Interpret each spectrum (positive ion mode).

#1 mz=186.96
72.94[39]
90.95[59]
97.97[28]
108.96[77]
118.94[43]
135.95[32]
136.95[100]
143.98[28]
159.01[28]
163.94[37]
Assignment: Likely inorganic or metal-containing ion. A better scan would help confirm this. Retention time: 490 s.

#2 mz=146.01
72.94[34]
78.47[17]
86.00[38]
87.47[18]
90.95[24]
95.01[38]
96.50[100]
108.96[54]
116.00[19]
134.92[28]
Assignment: Likely inorganic or metal-containing ion. A better scan would help confirm this. Retention time: 499 s.

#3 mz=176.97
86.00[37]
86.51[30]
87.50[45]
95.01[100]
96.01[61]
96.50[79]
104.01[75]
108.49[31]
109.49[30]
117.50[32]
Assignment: Ion formula probably CH7O6P2+. The call may need more than this one scan. Retention time: 498 s.

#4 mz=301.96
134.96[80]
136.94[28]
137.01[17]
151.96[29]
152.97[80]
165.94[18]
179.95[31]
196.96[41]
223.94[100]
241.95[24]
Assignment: Likely inorganic or metal-containing ion. A better scan would help confirm this. Retention time: 496 s.

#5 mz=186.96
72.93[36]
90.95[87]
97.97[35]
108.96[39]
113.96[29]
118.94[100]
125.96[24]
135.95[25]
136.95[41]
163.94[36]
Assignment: Likely inorganic or metal-containing ion. A better scan would help confirm this. Retention time: 486 s.

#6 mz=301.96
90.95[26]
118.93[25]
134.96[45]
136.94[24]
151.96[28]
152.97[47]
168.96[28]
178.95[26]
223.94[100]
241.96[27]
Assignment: Likely inorganic or metal-containing ion. A better scan would help confirm this. Retention time: 499 s.

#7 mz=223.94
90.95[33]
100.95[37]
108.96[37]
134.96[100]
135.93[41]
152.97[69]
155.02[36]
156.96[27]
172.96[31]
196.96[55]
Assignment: Likely inorganic or metal-containing ion. A better scan would help confirm this. Retention time: 496 s.

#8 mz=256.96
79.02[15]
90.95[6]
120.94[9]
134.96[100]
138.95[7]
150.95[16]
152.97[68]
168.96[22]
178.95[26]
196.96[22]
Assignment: Likely inorganic or metal-containing ion. A better scan would help confirm this. Retention time: 505 s.

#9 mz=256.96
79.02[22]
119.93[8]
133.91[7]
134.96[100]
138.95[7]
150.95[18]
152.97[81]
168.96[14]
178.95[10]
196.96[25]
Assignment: Likely inorganic or metal-containing ion. A better scan would help confirm this. Retention time: 503 s.

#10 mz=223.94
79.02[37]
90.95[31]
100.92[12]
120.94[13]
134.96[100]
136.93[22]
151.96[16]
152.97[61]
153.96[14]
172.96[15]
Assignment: Likely inorganic or metal-containing ion. A better scan would help confirm this. Retention time: 493 s.

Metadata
Instrument: Maxis II HD Bruker q-TOF
Run details: run type: blank
Title: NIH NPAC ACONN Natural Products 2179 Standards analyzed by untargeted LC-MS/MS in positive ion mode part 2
